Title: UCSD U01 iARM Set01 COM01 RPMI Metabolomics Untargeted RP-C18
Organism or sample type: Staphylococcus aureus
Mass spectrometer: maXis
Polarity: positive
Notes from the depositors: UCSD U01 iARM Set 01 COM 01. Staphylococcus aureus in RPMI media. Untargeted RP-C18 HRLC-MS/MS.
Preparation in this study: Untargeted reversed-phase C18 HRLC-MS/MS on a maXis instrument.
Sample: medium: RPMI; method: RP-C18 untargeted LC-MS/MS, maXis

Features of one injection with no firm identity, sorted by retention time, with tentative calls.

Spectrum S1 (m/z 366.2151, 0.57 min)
69.076   29, 86.101   88, 95.065   38, 110.076   1000, 111.077   29, 116.075   73, 120.083   63, 122.074   32, 138.069   94, 147.116   61 "C11H15+", 156.080   137 "C11H10N+", 166.065   667 "C12H8N+", 167.069   42, 176.069   103, 178.138   225, 179.045   30, 190.136   53, 191.080   40, 219.079   36, 223.158   201, 233.091   35, 234.091   28, 234.126   347, 235.123   324 "C16H15N2+", 236.128   41, 251.153   348 "C12H19N4O2+", 253.130   121 "C11H17N4O3+", 269.113   87
-> Likely formula C17H27N5O4 ([M+H]+, ion C17H28N5O4+). This scan alone may not settle the call. Estimated probability 0.91.
Candidates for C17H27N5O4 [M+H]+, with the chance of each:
  CC(C)CC(N)C(=O)NC(Cc1cnc[nH]1)C(=O)N1CCCC1C(=O)O 0.42
  CCC(C)C(N)C(=O)NC(Cc1cnc[nH]1)C(=O)N1CCCC1C(=O)O 0.10
  none of these 0.48

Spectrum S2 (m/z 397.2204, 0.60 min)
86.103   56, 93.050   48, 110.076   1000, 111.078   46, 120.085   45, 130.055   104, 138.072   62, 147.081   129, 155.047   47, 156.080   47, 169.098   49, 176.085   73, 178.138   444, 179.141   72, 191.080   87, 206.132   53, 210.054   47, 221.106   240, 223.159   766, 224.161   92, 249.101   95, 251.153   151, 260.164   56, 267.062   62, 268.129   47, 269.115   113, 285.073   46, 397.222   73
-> Ion formula probably C17H29N6O5+.

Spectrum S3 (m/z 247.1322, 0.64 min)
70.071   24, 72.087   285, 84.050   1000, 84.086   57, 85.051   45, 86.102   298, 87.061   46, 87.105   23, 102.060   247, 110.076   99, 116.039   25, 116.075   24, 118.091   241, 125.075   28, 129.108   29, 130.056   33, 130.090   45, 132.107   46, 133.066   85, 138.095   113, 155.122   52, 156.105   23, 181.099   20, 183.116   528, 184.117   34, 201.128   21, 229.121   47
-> Ion formula probably C15H19O3+. The call may need more than this one scan. Some main peaks are unassigned, so the spectrum may be mixed.

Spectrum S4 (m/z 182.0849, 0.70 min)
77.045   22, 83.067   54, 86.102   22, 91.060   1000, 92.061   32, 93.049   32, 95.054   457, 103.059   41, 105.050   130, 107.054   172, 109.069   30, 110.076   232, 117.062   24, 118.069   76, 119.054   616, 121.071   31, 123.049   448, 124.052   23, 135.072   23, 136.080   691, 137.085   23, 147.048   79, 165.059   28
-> Neutral losses: CH2O2 to 136.080, C2H5NO2 to 107.054.

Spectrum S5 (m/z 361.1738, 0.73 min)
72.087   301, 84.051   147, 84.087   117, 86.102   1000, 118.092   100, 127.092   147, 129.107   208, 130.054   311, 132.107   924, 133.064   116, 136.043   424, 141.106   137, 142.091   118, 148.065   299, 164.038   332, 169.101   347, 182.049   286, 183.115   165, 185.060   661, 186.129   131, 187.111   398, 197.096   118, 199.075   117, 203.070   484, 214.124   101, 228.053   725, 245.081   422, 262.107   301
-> Probably not a sample metabolite as such: calcium adduct ion, CaC16H33O4S+. Estimated probability 0.52.

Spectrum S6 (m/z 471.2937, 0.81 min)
70.071   43, 84.087   48, 129.106   180, 130.055   74, 133.065   30, 147.080   325 "C10H11O+", 148.083   24, 183.153   28, 227.106   78, 244.132   1000, 245.136   146, 343.200   28, 471.295   71 "C21H39N6O6+ precursor"
-> Ion formula probably C21H39N6O6+. Estimated probability 0.80.

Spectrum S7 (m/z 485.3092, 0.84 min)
70.071   37, 84.050   27, 84.086   33, 86.102   232, 129.106   81, 130.090   48, 131.123   215, 147.117   199 "C11H15+", 148.064   23, 166.090   28, 181.102   34, 203.107   26, 208.101   59, 209.098   36, 214.158   38, 225.127   74 "C16H17O+", 226.159   94 "C16H20N+", 242.153   110 "C16H20NO+", 244.097   27, 244.168   1000, 245.171   149, 261.148   64, 283.129   113 "C13H19N2O5+", 354.215   86, 355.200   137, 356.206   37, 372.225   29, 485.309   156 "C22H41N6O6+ precursor"
-> Likely formula C22H40N6O6 ([M+H]+, ion C22H41N6O6+). Estimated probability 0.78.

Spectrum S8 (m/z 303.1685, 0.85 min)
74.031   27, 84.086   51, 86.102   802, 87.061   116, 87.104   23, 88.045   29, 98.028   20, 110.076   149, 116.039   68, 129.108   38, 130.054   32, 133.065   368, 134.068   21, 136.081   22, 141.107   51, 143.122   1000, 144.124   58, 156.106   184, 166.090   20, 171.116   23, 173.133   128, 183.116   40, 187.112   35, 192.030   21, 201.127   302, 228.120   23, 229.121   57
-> Ion formula probably C12H23N4O5+. The call may need more than this one scan. Some main peaks are unassigned, so the spectrum may be mixed.
